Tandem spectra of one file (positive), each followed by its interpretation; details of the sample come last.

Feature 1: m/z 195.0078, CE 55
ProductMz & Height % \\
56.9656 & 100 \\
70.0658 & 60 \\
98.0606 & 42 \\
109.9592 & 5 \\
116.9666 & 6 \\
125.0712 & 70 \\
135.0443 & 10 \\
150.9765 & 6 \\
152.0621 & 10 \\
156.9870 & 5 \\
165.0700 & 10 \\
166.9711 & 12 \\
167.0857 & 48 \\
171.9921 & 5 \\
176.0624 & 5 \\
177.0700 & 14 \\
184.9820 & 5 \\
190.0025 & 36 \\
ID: Unknown. The spectrum may be mixed. Observed at 1.5 min.

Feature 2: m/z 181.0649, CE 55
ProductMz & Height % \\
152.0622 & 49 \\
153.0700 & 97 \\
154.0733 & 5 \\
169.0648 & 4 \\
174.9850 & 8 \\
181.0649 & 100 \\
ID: Likely formula C13H8O ([M+H]+, ion C13H9O+). Observed at 1.6 min.
Peak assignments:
  152.0622: C12H8+•
  153.0700: C12H9+
  181.0649: C13H9O+ (precursor)
Ranked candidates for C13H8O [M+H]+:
  Fluorenone, O=C1c2ccccc2-c2ccccc21: 42%
  Phenalen-1-one, O=C1C=Cc2cccc3cccc1c23: 6%
  something else: 52%

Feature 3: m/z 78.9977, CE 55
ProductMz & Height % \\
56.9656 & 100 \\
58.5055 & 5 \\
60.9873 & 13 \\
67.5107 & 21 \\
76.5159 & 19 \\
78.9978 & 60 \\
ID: Likely inorganic or metal-containing ion. Observed at 1.6 min.

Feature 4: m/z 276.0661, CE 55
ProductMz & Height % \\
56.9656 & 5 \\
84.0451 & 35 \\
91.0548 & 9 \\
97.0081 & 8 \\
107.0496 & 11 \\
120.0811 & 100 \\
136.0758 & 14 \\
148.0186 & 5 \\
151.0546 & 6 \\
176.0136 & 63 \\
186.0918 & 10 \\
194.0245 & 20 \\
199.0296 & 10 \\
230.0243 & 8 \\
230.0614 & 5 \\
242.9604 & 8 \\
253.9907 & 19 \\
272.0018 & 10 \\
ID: Ranked ion formulas (unconfirmed): C17H10NO3+, score 0.78. The first would be C17H9NO3 as [M+H]+. Small ions: 136.0758 C8H10NO+, 120.0811 C8H10N+, 107.0496 C7H7O+, 91.0548 C7H7+, 84.0451 C4H6NO+. Possible markers: 120.0811 (phenylalanine immonium), 84.0451 (glutamate or glutamine fragment). The spectrum may be mixed. Observed at 1.4 min.

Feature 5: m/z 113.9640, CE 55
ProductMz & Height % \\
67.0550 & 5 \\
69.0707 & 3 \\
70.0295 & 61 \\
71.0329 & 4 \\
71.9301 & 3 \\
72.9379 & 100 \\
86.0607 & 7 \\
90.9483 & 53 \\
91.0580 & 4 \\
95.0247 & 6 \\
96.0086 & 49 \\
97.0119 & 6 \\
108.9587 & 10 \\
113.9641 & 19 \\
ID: No confident match or formula. Observed at 1.6 min.

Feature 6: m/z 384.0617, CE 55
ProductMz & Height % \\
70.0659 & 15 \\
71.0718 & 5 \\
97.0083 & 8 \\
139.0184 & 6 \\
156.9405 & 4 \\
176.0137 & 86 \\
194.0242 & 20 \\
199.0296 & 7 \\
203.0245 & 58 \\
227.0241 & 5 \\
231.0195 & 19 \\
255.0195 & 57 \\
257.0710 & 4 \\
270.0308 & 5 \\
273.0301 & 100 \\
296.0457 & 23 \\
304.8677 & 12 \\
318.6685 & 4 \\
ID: Losses from the precursor: C5H7NO3 to 255.0195. Small ions: 70.0659 C4H8N+. Observed at 1.4 min.

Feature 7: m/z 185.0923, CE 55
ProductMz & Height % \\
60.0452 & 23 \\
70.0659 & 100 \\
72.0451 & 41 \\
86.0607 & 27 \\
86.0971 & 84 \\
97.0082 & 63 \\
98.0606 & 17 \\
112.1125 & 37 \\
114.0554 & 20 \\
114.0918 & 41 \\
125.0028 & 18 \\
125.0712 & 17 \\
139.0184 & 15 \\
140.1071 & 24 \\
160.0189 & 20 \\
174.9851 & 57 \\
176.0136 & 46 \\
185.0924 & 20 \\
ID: Best ion formula, uncertain: C8H13N2O3+. The spectrum may be mixed. Observed at 1.6 min.
Peak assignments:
  60.0452: C2H6NO+
  70.0659: C4H8N+
  72.0451: C3H6NO+
  86.0607: C4H8NO+
  86.0971: C5H12N+
  98.0606: C5H8NO+
  114.0554: C5H8NO2+
  114.0918: C6H12NO+
  125.0712: C6H9N2O+
  185.0924: C8H13N2O3+ (precursor)

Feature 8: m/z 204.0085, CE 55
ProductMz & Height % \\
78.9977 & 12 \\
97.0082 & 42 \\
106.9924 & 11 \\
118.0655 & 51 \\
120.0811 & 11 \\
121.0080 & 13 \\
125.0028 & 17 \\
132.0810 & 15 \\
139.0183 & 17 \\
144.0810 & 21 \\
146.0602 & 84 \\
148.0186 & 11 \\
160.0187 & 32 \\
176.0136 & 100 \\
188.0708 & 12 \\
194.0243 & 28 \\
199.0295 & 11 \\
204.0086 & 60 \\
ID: Losses from the precursor: CO to 176.0136, CO2 to 160.0187. Observed at 1.4 min.

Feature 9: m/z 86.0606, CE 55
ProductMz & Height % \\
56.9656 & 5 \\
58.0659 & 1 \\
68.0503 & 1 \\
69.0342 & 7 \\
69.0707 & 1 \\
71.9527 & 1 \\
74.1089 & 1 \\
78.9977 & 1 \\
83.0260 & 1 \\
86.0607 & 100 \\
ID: Likely formula C4H7NO ([M+H]+, ion C4H8NO+). Observed at 1.6 min.
Peak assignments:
  58.0659: C3H8N+
  68.0503: C4H6N+
  69.0342: C4H5O+
  86.0607: C4H8NO+ (precursor)
Ranked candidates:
  gamma-Aminobutyric acid, NCCCC(=O)O as [M+H-H2O]+: 14%
  crotonoamide, CC=CC(N)=O as [M+H]+: 8%
  4-aminocyclobuten-1-ol, NC1CC=C1O as [M+H]+: 5%
  Methacrylamide, C=C(C)C(N)=O as [M+H]+: 4%
  something else: 69%

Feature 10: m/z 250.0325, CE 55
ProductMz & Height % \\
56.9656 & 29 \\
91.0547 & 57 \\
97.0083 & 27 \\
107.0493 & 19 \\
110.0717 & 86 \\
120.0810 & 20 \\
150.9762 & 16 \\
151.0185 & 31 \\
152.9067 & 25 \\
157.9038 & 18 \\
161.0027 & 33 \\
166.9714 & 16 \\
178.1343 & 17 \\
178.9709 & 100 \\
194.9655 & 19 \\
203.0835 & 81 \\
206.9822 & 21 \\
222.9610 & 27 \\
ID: Unknown. Observed at 1.6 min.

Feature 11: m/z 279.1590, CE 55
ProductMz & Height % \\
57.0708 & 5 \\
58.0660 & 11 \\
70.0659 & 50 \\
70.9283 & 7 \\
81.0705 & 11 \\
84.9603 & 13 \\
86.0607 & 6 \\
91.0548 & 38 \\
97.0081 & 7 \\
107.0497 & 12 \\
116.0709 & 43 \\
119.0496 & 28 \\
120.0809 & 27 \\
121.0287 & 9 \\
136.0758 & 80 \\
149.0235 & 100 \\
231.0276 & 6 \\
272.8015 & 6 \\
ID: Small ions: 149.0235 C8H5O3+, 120.0809 C8H10N+, 116.0709 C5H10NO2+, 107.0497 C7H7O+, 91.0548 C7H7+, 86.0607 C4H8NO+, 81.0705 C6H9+, 70.0659 C4H8N+. Possible markers: 149.0235 (phthalate), 120.0809 (phenylalanine immonium), 91.0548 (benzyl or tropylium). Observed at 1.5 min.

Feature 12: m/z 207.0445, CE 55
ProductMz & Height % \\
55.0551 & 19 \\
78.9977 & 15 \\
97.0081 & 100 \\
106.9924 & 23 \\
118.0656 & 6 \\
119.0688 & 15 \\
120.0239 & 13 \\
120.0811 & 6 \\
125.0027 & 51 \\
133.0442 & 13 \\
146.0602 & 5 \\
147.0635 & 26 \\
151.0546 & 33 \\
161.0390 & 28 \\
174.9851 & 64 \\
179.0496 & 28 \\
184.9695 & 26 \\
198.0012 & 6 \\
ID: Losses from the precursor: CO to 179.0496, CH2O2 to 161.0390, C2H2O3 to 133.0442. Small ions: 146.0602 C9H8NO+, 118.0656 C8H8N+. Observed at 1.5 min.

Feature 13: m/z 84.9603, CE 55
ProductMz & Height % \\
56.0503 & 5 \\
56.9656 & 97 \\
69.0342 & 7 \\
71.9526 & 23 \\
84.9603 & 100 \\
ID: Losses from the precursor: CO to 56.9656. Observed at 1.6 min.

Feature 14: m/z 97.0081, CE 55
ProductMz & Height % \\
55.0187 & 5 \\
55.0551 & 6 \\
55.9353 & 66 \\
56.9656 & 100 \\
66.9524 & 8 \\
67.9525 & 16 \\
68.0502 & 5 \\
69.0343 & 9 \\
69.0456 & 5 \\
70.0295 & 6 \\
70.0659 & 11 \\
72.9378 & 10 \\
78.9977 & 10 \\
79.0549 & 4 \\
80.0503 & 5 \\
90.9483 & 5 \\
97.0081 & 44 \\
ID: Likely inorganic or metal-containing ion. Observed at 1.6 min.

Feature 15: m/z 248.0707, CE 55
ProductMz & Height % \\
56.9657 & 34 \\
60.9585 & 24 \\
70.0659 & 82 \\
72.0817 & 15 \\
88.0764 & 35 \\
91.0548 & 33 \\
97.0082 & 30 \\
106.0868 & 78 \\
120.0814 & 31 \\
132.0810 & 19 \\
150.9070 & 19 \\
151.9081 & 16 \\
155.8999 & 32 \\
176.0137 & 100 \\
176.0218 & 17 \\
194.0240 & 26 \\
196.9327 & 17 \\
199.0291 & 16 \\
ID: Small ions: 120.0814 C8H10N+, 106.0868 C4H12NO2+, 91.0548 C7H7+, 88.0764 C4H10NO+, 70.0659 C4H8N+. Possible markers: 120.0814 (phenylalanine immonium), 91.0548 (benzyl or tropylium), 70.0659 (proline immonium). Observed at 1.4 min.

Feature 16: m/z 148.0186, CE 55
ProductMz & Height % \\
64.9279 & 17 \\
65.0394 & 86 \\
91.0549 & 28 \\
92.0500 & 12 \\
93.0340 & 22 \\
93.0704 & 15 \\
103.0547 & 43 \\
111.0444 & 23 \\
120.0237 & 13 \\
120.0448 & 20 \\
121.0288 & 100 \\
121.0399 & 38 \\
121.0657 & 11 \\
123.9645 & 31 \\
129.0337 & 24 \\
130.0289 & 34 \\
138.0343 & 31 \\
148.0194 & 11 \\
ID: Losses from the precursor: CO to 120.0237. Observed at 1.5 min.

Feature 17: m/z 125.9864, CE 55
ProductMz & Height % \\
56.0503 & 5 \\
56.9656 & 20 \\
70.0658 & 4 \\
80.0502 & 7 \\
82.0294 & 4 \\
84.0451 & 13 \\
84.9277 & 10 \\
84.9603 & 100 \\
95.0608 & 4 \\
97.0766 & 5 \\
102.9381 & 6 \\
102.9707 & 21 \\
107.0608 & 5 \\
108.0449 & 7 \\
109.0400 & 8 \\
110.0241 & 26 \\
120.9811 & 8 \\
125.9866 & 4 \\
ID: Probably not a sample metabolite as such: calcium adduct ion, CaC3H4NO2+. Observed at 1.6 min.

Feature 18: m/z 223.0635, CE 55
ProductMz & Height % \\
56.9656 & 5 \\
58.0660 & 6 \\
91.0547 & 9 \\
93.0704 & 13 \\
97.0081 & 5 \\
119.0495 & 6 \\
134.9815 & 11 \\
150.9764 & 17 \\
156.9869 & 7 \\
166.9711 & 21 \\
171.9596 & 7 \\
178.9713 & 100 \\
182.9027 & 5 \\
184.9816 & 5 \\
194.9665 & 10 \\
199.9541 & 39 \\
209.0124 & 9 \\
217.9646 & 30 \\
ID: Small ions: 93.0704 C7H9+, 91.0547 C7H7+. The spectrum may be mixed. Observed at 1.6 min.

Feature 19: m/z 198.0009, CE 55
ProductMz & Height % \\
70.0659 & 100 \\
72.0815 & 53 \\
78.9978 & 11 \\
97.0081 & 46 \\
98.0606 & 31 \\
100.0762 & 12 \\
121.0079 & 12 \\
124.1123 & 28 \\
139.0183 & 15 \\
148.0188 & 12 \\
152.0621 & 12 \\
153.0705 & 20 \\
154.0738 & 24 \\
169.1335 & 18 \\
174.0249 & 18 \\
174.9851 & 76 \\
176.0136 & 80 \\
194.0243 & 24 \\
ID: Not annotated. Observed at 1.6 min.

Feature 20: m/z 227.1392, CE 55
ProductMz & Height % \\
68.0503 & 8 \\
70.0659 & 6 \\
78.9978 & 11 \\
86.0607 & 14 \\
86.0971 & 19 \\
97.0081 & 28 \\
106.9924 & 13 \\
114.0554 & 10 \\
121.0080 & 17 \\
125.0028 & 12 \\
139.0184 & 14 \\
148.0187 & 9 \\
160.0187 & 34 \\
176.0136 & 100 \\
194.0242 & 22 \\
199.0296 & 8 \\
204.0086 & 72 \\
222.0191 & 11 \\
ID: Likely formula C11H18N2O3 ([M+H]+, ion C11H19N2O3+). Much of the strong signal is not assigned to this ion. The spectrum may be mixed. Observed at 1.4 min.

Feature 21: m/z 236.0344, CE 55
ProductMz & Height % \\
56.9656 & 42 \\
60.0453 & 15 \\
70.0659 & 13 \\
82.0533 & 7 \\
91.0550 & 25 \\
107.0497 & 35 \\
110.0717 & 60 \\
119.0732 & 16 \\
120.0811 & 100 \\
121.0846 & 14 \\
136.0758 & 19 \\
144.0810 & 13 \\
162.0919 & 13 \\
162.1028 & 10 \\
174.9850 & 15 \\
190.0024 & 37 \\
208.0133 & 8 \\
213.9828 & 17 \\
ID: Small ions: 110.0717 C5H8N3+, 70.0659 C4H8N+. Possible markers: 110.0717 (histidine immonium). Observed at 1.4 min.

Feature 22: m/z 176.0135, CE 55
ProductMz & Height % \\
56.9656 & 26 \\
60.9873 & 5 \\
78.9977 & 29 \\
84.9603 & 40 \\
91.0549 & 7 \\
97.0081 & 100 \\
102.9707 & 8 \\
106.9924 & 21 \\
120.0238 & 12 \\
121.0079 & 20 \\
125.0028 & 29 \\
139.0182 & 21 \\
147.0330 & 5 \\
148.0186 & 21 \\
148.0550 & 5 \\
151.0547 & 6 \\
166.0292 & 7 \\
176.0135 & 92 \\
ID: Losses from the precursor: CO to 148.0186. Observed at 1.4 min.

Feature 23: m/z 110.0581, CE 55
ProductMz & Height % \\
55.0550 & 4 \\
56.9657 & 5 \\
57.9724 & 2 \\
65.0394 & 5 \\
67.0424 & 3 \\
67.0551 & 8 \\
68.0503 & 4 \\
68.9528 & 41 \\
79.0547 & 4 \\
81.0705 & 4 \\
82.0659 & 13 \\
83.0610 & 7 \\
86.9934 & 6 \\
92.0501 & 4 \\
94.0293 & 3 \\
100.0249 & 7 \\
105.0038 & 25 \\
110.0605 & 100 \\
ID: Likely formula C6H7NO ([M+H]+, ion C6H8NO+). The spectrum may be mixed. Observed at 1.4 min.

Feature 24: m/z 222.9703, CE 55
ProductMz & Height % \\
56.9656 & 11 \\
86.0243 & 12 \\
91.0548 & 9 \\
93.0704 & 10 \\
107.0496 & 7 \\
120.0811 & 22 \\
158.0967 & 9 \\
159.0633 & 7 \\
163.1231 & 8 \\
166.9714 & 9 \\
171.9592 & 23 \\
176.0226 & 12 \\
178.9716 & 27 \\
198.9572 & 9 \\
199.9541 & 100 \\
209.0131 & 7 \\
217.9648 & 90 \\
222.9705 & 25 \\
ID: Not annotated. Observed at 1.4 min.

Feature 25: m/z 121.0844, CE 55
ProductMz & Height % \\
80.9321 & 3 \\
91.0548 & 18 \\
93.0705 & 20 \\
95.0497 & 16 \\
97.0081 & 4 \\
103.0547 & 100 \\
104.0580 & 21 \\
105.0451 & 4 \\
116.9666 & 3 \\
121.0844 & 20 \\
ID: Ion formula C8H10N+; adduct and structure open. What was isolated is the M+1 isotope of that ion. The spectrum may be mixed. Observed at 1.6 min.

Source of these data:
Sample origin: Bacteroides thetaiotaomicron
Acquired on: Thermo Q-Exactive HF
Run details: strain: ATCC 29148; time: 24 h; material: microbial cells; treatment: 13C-labelled inulin tracer; method: Fmoc-derivatization-LC-HRMS; sample source: Bacteroides thetaiotaomicron cells
Study: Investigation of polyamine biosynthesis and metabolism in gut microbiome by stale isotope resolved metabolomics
